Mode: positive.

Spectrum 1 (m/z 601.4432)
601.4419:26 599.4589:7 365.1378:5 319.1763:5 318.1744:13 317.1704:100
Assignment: Ion formula probably C37H61O6+. A better scan would help confirm this. Some main peaks are unassigned, so the spectrum may be mixed. Eluted at 647 s.

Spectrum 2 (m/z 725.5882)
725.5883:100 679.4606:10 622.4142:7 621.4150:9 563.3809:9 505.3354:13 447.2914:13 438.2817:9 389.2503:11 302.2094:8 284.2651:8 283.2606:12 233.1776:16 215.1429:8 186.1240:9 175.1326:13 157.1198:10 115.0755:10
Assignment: Ion formula probably C41H82NaO8+. This ion alone may not settle the call. Eluted at 648 s.

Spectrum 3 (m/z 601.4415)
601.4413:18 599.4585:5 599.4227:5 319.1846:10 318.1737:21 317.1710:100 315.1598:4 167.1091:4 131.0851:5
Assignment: Ion formula probably C37H61O6+. A better scan would help confirm this. Some main peaks are unassigned, so the spectrum may be mixed. Eluted at 649 s.

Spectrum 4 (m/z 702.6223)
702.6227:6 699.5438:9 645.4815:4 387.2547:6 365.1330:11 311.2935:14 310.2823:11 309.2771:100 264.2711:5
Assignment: Ion formula probably C41H84NO7+. This ion alone may not settle the call. Confidence 0.67. Eluted at 652 s.
Annotated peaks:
m/z 309.2771 C20H37O2+
m/z 311.2935 C20H39O2+
m/z 702.6227 C41H84NO7+ precursor

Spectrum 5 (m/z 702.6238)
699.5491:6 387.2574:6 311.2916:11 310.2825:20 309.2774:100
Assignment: Ion formula probably C41H84NO7+. Confidence 0.55. Eluted at 653 s.
Annotated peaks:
m/z 309.2774 C20H37O2+

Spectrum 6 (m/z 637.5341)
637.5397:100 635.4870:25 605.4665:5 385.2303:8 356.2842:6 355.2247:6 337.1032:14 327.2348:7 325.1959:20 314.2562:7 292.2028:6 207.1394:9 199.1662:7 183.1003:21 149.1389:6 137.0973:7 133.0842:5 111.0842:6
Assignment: Ion formula probably C39H73O6+. A better scan would help confirm this. Eluted at 654 s.

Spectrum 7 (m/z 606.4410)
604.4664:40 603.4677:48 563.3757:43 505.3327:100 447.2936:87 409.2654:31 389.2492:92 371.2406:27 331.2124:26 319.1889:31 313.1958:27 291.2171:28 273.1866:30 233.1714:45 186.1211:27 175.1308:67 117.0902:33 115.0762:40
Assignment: Not annotated. Eluted at 654 s.

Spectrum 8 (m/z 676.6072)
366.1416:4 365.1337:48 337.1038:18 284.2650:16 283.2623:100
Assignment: Likely CCCCCCCCCCCCCCCC(=O)OCCOCCOCCOCCOCCOCCCCCCCCCCCCC or a close isomer (C39H78O7, [M+NH4]+). Confidence 0.72. Eluted at 657 s.
Structure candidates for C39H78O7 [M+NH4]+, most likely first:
CCCCCCCCCCCCCCCC(=O)OCCOCCOCCOCCOCCOCCCCCCCCCCCCC: 0.72
other: 0.28
Annotated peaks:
m/z 283.2623 C18H35O2+

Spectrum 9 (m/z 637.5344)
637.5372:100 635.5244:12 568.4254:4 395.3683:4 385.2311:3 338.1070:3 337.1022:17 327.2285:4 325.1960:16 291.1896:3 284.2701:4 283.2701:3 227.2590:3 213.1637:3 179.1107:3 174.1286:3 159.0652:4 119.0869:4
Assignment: Ion formula probably C39H73O6+. A better scan would help confirm this. Eluted at 658 s.

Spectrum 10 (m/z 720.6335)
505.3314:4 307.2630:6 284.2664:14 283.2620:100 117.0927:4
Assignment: Tentatively CCCCCCCCCCCCCCCC(=O)OCCOCCOCCOCCOCCOCCOCCCCCCCCCCCCC or a related isomer (C41H82O8, [M+NH4]+). Confidence 0.62. Eluted at 659 s.
Structure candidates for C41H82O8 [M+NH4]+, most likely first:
CCCCCCCCCCCCCCCC(=O)OCCOCCOCCOCCOCCOCCOCCCCCCCCCCCCC: 0.62
other: 0.38
Annotated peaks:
m/z 283.2620 C18H35O2+
m/z 307.2630 C20H35O2+

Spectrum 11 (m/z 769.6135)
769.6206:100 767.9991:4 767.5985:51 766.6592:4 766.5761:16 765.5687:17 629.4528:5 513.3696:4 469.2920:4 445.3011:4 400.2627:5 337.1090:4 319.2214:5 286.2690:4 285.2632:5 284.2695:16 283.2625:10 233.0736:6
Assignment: Unknown. Eluted at 659 s.

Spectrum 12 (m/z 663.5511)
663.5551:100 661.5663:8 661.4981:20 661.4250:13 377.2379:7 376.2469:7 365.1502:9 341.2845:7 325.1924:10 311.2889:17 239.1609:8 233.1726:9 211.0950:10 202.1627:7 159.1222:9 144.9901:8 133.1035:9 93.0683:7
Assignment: Ion formula probably C41H75O6+. A better scan would help confirm this. Eluted at 661 s.

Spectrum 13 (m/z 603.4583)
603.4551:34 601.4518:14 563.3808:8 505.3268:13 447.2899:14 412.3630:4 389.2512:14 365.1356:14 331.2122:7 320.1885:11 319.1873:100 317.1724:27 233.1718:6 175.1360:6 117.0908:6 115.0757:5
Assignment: Ion formula probably C35H64NaO6+. Confidence 0.60. Eluted at 662 s.
Structure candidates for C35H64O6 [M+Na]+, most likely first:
Giganin, CCCCCCCCCCCCCCC(O)C(O)CCC=CCCC(O)CCCCCC(O)CC1=CC(C)OC1=O: 0.10
Murisolin, CCCCCCCCCCCCC(O)C1CCC(C(O)CCCCCCCCCCC(O)CC2=CC(C)OC2=O)O1: 0.05
CCCCCCCCCCCCCCC(O)C1CC(O)C(CCCCCCCCCC(O)CC2=CC(C)OC2=O)O1: 0.04
Corossoline, CCCCCCCCCCCCC(O)C1CCC(C(O)CCCCC(O)CCCCCCCC2=CC(C)OC2=O)O1: 0.04
Longifolicin, CCCCCCCCCCCCCCC(O)C1CCC(C(O)CCC(O)CCCCCCCC2=CC(C)OC2=O)O1: 0.03
other: 0.74
Annotated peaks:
m/z 115.0757 C6H11O2+
m/z 117.0908 C6H13O2+
m/z 319.1873 C17H28NaO4+
m/z 331.2122 C17H31O6+
m/z 603.4551 C35H64NaO6+ precursor

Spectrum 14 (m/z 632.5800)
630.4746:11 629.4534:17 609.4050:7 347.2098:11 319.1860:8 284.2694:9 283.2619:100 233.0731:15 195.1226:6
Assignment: Tentatively CCCCCCCCCCCCCCCC(=O)OCCOCCOCCOCCOCCCCCCCCCCCCC or a related isomer (C37H74O6, [M+NH4]+). Likely class: Fatty Acyls. A better scan would help confirm this. Confidence 0.51. Eluted at 662 s.
Structure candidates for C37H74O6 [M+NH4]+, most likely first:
CCCCCCCCCCCCCCCC(=O)OCCOCCOCCOCCOCCCCCCCCCCCCC: 0.36
other: 0.64
Annotated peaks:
m/z 195.1226 C8H19O5+
m/z 283.2619 C18H35O2+

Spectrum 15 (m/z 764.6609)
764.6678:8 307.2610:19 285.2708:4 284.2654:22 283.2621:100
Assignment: Ion formula probably C43H90NO9+. Confidence 0.66. Eluted at 663 s.
Structure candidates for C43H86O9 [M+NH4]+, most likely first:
CCCCCCCCCCCCCCCC(=O)OCCOCCOCCOCCOCCOCCOCCOCCCCCCCCCCCCC: 0.48
other: 0.52
Annotated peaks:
m/z 283.2621 C18H35O2+
m/z 307.2610 C20H35O2+
m/z 764.6678 C43H90NO9+ precursor

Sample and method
Organism: Homo sapiens
MS platform: maXis
Study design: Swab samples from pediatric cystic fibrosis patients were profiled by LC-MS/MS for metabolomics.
Clinical group: pediatric cystic fibrosis
Method: maXis LC-MS/MS
Data set: Pediatric CF samples
MassIVE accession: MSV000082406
